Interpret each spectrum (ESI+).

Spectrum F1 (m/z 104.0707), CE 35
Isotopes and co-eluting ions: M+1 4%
[57.0341,18] C3H5O+ (CH5NO lost);
[58.0657,8] C3H8N+ (CH2O2 lost);
[75.0444,4];
[86.0604,100] C4H8NO+ (H2O lost);
[87.0443,2];
[104.0707,97] precursor
ID: Tentatively 3-aminoisobutanoic acid, CC(CN)C(=O)O or a related isomer (C4H9NO2, [M+H]+). Estimated probability 0.70. Retention 223 s.
Ranked candidates for C4H9NO2 [M+H]+: 3-aminoisobutanoic acid, CC(CN)C(=O)O 0.40 | not listed 0.60

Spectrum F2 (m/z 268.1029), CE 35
[86.0968,11];
[132.1017,10];
[136.0614,19] C5H6N5+;
[137.0025,1];
[137.0455,100] C5H5N4O+
ID: [M+H]+ of C10H13N5O4; best candidate, uncertain: Adenosine, Nc1ncnc2c1ncn2C1OC(CO)C(O)C1O. Likely class: Purine nucleosides. Estimated probability 0.51. The spectrum may be mixed. Retention 255 s.
Ranked candidates for C10H13N5O4 [M+H]+: Adenosine, Nc1ncnc2c1ncn2C1OC(CO)C(O)C1O 0.51 | not listed 0.49

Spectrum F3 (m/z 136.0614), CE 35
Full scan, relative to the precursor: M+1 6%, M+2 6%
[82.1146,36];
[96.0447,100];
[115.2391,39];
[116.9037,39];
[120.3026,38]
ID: Ion formula probably C5H6N5+. Some main peaks are unassigned, so the spectrum may be mixed. Retention 239 s.

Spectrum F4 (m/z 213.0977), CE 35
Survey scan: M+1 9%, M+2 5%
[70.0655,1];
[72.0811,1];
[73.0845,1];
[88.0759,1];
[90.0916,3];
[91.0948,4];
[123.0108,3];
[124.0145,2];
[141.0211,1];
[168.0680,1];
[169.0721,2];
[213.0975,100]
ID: Composition C7H18NO4S+; not identified further. Likely class: Organic sulfonic acids and derivatives. What was isolated is the M+1 isotope of that ion. Estimated probability 0.98. Retention 236 s.

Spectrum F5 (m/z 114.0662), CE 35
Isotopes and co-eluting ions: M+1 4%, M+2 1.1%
[68.0500,1];
[72.0447,1] C3H6NO+ (CH2N2 lost);
[86.0716,10] C3H8N3+ (CO lost);
[104.0820,1];
[114.0662,100] precursor
ID: Likely Creatinine, CN1CC(=O)NC1=N (C4H7N3O, [M+H]+). Estimated probability 0.71. Retention 252 s.
Ranked candidates: Creatinine, CN1CC(=O)NC1=N as [M+H]+ 0.71 | Creatine, CN(CC(=O)O)C(=N)N as [M+H-H2O]+ 0.05 | not listed 0.24

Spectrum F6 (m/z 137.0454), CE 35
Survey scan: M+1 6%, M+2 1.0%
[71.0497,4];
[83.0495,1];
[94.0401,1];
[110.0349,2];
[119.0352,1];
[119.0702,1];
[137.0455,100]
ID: Composition C5H5N4O+; not identified further. Retention 252 s.

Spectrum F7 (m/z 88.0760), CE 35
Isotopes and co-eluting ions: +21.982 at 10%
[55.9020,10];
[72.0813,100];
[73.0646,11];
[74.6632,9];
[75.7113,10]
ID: Composition C4H10NO+; not identified further. This scan alone may not settle the call. Retention 236 s.

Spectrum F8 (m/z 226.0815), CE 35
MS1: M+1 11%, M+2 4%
[112.0163,1];
[112.0506,100] C4H6N3O+;
[112.0812,2];
[147.0552,2];
[180.1021,1];
[190.0611,5] C9H8N3O2+ (2 H2O lost);
[208.0722,2]
ID: [M+H]+ of C9H11N3O4; best candidate, uncertain: Ancitabine, N=c1ccn2c(n1)OC1C(O)C(CO)OC12. Estimated probability 0.60. Retention 246 s.
Ranked candidates for C9H11N3O4 [M+H]+: Ancitabine, N=c1ccn2c(n1)OC1C(O)C(CO)OC12 0.60 | 3'-deoxy-3',4'-didehydro-cytidine, Nc1ccn(C2OC(CO)=CC2O)c(=O)n1 0.08 | N=c1ccn2c(n1)OCC1C(O)C(O)OC12 0.08 | N=c1ccn2c(n1)OC1C(CO)C(O)OC12 0.07 | not listed 0.17

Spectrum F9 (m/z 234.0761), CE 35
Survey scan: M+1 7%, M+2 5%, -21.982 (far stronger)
[60.0813,2];
[85.0287,34] C4H5O2+;
[112.0732,15] C4H11NNaO+;
[144.9927,100] C3H6NaO3S+ (C4H11NO lost);
[145.0384,2];
[155.0699,4];
[163.0032,3];
[173.0812,7];
[175.0878,5];
[217.1065,5];
[234.0761,33] precursor
ID: [M+Na]+ of C7H17NO4S; best candidate, uncertain: C[N+](C)(CCO)CCCS(=O)(=O)[O-]. Likely class: Organic sulfonic acids and derivatives. Estimated probability 0.57. Retention 226 s.
Ranked candidates for C7H17NO4S [M+Na]+: C[N+](C)(CCO)CCCS(=O)(=O)[O-] 0.57 | not listed 0.43

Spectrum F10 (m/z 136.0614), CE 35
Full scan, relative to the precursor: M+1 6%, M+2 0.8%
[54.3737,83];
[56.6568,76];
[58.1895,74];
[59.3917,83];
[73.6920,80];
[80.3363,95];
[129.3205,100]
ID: Ion formula probably C5H6N5+. This scan alone may not settle the call. Some main peaks are unassigned, so the spectrum may be mixed. Retention 217 s.

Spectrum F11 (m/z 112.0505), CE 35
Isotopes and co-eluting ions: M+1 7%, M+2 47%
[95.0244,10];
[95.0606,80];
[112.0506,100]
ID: Likely formula C4H5N3O ([M+H]+, ion C4H6N3O+). Retention 213 s.

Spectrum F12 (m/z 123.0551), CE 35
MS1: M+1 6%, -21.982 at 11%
[53.9547,1];
[64.0419,1];
[71.0415,1];
[80.0499,6] C5H6N+ (HNCO lost);
[80.0819,1];
[92.8878,1];
[96.0445,2] C5H6NO+ (HCN lost);
[100.0244,1];
[118.0349,3];
[123.0552,100] precursor
ID: Likely Nicotinamide, NC(=O)c1cccnc1 (C6H6N2O, [M+H]+). Likely class: Pyridines and derivatives. This scan alone may not settle the call. Estimated probability 0.83. Retention 210 s.
Ranked candidates for C6H6N2O [M+H]+: Nicotinamide, NC(=O)c1cccnc1 0.83 | Isonicotinamide, NC(=O)c1ccncc1 0.07 | not listed 0.10

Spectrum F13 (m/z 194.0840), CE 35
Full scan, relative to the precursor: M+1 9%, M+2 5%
[58.0657,2];
[59.0498,2];
[70.0658,1];
[71.0734,4];
[72.0813,51] C4H10N+;
[84.0444,1];
[88.0397,3] C3H6NO2+;
[123.0110,31] C3H7O3S+ (C4H9N lost);
[130.0502,2];
[131.8619,1];
[135.0441,6];
[135.1169,1];
[141.0213,5];
[147.0802,26];
[148.1116,3];
[194.0842,100] precursor
ID: Ion formula probably C7H16NO3S+. Estimated probability 0.77. Retention 245 s.

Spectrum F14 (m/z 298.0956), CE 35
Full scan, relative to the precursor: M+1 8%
[59.9934,3];
[65.9999,3];
[136.0614,100] C5H6N5+;
[145.0324,4] C6H9O2S+;
[152.0562,84] C5H6N5O+;
[166.0718,22] C6H8N5O+;
[257.2663,4]
ID: [M+H]+ of C11H15N5O3S; best candidate, uncertain: 5'-methylthioadenosine, CSCC1OC(n2cnc3c(N)ncnc32)C(O)C1O. This scan alone may not settle the call. Estimated probability 0.63. Retention 223 s.
Ranked candidates for C11H15N5O3S [M+H]+: 5'-methylthioadenosine, CSCC1OC(n2cnc3c(N)ncnc32)C(O)C1O 0.63 | not listed 0.37

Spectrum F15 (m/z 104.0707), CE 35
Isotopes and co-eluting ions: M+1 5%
[57.0342,18] C3H5O+ (CH5NO lost);
[58.0657,9] C3H8N+ (CH2O2 lost);
[75.0444,4];
[86.0603,100] C4H8NO+ (H2O lost);
[104.0707,81] precursor
ID: Tentatively 3-aminoisobutanoic acid, CC(CN)C(=O)O or a related isomer (C4H9NO2, [M+H]+). Estimated probability 0.70. Retention 249 s.
Ranked candidates for C4H9NO2 [M+H]+: 3-aminoisobutanoic acid, CC(CN)C(=O)O 0.40 | not listed 0.60

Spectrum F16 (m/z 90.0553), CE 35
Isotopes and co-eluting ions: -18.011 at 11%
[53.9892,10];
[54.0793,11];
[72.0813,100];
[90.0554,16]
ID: Composition C3H8NO2+; not identified further. Some main peaks are unassigned, so the spectrum may be mixed. Retention 214 s.

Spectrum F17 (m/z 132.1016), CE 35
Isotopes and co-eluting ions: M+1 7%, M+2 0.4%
[72.0449,2];
[86.0758,2];
[86.0968,100] C5H12N+ (CH2O2 lost);
[86.1206,1];
[90.0552,2];
[114.0550,2];
[132.1017,4] precursor
ID: Likely formula C6H13NO2 ([M+H]+, ion C6H14NO2+). Likely class: Carboxylic acids and derivatives. Estimated probability 0.70. Retention 252 s.
Ranked candidates for C6H13NO2 [M+H]+: Isoleucine, CCC(C)C(N)C(=O)O 0.22 | Leucine, CC(C)CC(N)C(=O)O 0.06 | not listed 0.72

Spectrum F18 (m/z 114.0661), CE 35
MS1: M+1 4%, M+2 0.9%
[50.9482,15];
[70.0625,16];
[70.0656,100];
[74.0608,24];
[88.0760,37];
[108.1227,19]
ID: Likely formula C4H7N3O ([M+H]+, ion C4H8N3O+). Retention 229 s.

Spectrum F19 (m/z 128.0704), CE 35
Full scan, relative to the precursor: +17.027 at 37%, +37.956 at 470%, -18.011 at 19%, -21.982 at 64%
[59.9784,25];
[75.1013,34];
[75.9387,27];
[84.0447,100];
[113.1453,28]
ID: Likely formula C6H9NO2 ([M+H]+, ion C6H10NO2+). Some main peaks are unassigned, so the spectrum may be mixed. Retention 233 s.

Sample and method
Organism or sample type: Mus musculus
Acquired on: Thermo Q Exactive Orbitrap
Study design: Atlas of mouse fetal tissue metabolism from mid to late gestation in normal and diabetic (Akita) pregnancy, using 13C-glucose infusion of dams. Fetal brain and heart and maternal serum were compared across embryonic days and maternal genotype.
This injection: treatment: 13C-glucose infusion of dam for 3 hours; material: fetal brain; health: normal pregnancy (euglycemic); genotype: wild type dam; time: embryonic day 18
Data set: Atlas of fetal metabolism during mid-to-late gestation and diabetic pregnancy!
